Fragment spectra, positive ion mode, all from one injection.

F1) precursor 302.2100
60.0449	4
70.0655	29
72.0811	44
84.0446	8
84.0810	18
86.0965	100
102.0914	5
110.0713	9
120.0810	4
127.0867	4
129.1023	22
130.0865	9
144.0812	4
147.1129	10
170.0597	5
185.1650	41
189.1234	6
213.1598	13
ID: Low-mass fragments fit 130.0865 C6H12NO2+, 110.0713 C5H8N3+, 86.0965 C5H12N+, 84.0810 C5H10N+, 84.0446 C4H6NO+, 72.0811 C4H10N+, 70.0655 C4H8N+. Formula: undetermined. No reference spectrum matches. Elutes at 0.6 min.

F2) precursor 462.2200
60.0448	22	C2H6NO+
70.0654	42	C4H8N+
72.0811	42	C4H10N+
84.0445	28	C4H6NO+
84.0810	41	C5H10N+
86.0965	100	C5H12N+
87.0554	16	C3H7N2O+
99.0552	13	C4H7N2O+
102.0553	22	C4H8NO2+
105.0659	18	C3H9N2O2+
110.0715	16	C5H8N3+
129.1022	50	C6H13N2O+
130.0861	20	C6H12NO2+
147.1127	19	C6H15N2O2+
173.1285	13	C8H17N2O2+
187.1078	19	C8H15N2O3+
187.1442	19	C9H19N2O2+
204.1341	21	C8H18N3O3+
ID: Ion formula probably C18H32N5O9+. Elutes at 0.7 min.

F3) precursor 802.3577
70.0655	31	C4H8N+
74.0603	7	C3H8NO+
84.0445	9	C4H6NO+
86.0965	100	C5H12N+
101.0709	9	C4H9N2O+
183.1494	14	C10H19N2O+
185.0923	21	C8H13N2O3+
196.0607	9	C9H10NO4+
213.0873	27	C9H13N2O4+
226.0825	7	C9H12N3O4+
242.1499	7	C11H20N3O3+
243.1088	8
308.1605	7	C15H22N3O4+
326.1731	14	C16H20N7O+
442.1579	8
454.2303	8
459.1831	7
477.1947	6
ID: C32H52N9O15+; most likely C32H51N9O15 as [M+H]+. No structure assigned. Elutes at 0.6 min.
Chance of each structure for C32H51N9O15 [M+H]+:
- CCC(C)C(NC(=O)C1CCCN1C(=O)C(N)CC(=O)O)C(=O)NC(CCC(N)=O)C(=O)NC(CC(N)=O)C(=O)NC(C(=O)NC(CC(=O)O)C(=O)O)C(C)O (in silico), p=17%
- none of these, p=83%

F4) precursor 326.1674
60.0448	15	C2H6NO+
70.0655	63	C4H8N+
72.0811	42	C4H10N+
84.0445	29	C4H6NO+
84.0809	50	C5H10N+
86.0964	58	C5H12N+
102.0550	16	C4H8NO2+
110.0714	37	C5H8N3+
116.0709	7	C5H10NO2+
120.0808	43	C8H10N+
129.1021	35	C6H13N2O+
136.0759	48	C8H10NO+
156.0770	7	C6H10N3O2+
159.1125	11	C7H15N2O2+
162.0762	12	C6H12NO4+
182.1292	12	C9H16N3O+
227.1003	23	C8H16N2NaO4+ loss of C5H9NO
326.1685	100	C13H25N3NaO5+ (precursor)
ID: Ion formula probably C13H25N3NaO5+. Elutes at 0.7 min.

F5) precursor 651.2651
70.0655	8	C4H8N+
72.0811	7	C4H10N+
74.0604	9	C3H8NO+
84.0810	8	C5H10N+
101.0713	6	C4H9N2O+
102.0548	42	C4H8NO2+
110.0718	7	C5H8N3+
129.1025	25	C6H13N2O+
150.0579	40	C5H12NO2S+
155.0815	10	C7H11N2O2+
173.0919	39	C7H13N2O3+
183.0755	8
201.0870	100	C8H13N2O4+
203.1027	6	C8H15N2O4+
251.1061	24
272.1247	21	C11H18N3O5+
302.1352	10	C12H20N3O6+
312.1170	7	C17H18N3OS+
ID: Ion formula probably C25H43N6O12S+. Elutes at 0.7 min.

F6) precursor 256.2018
58.0656	7	C3H8N+
70.0655	13	C4H8N+
72.0811	11	C4H10N+
84.0809	100	C5H10N+
86.0965	16	C5H12N+
98.0965	4
110.0714	9	C5H8N3+
112.1121	4
129.1023	8	C6H13N2O+
129.1387	32	C7H17N2+
138.1277	13	C9H16N+
156.0769	4	C6H10N3O2+
167.1546	14	C10H19N2+ loss of C3H7NO2
183.1493	52	C10H19N2O+ loss of C3H7NO
228.1827	6
228.2069	52	C12H26N3O+ loss of CO
229.2095	4
256.2019	13	C13H26N3O2+ (precursor)
ID: Ion formula probably C13H26N3O2+. Elutes at 0.7 min.

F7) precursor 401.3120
70.0655	33	C4H8N+
72.0811	16	C4H10N+
74.0604	7	C3H8NO+
84.0445	11	C4H6NO+
84.0809	100	C5H10N+
86.0965	32	C5H12N+
88.0392	7	C3H6NO2+
101.0711	10	C4H9N2O+
102.0914	6	C5H12NO+
116.0707	7	C5H10NO2+
129.1024	9	C6H13N2O+
157.1338	9	C8H17N2O+
183.1494	26	C10H19N2O+
200.1031	10	C8H14N3O3+
201.0872	7	C8H13N2O4+
211.1441	19	C11H19N2O2+
342.2393	10	C17H32N3O4+ loss of C3H9N
401.3144	28	C20H41N4O4+ (precursor)
ID: Ion formula probably C20H41N4O4+. Elutes at 0.6 min.

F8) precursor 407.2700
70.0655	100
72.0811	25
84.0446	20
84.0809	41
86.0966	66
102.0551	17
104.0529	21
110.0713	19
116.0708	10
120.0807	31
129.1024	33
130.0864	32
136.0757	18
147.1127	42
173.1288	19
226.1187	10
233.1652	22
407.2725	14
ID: Low-mass fragments fit 173.1288 C8H17N2O2+, 147.1127 C6H15N2O2+, 136.0757 C8H10NO+, 130.0864 C6H12NO2+, 129.1024 C6H13N2O+, 120.0807 C8H10N+, 116.0708 C5H10NO2+, 110.0713 C5H8N3+, 102.0551 C4H8NO2+, 86.0966 C5H12N+, 84.0809 C5H10N+, 84.0446 C4H6NO+, 72.0811 C4H10N+, 70.0655 C4H8N+. Tentative formulas, best first: C26H35N2O2+ (score 0.26, explains 85%). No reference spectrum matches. Elutes at 0.6 min.

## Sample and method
Sample origin: Mus musculus
Acquired on: Q Exactive
Material: ileum
Extract: methanol-water (1:1)
Method: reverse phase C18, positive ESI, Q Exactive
Study: ABX 3D Mouse Plates 1-16
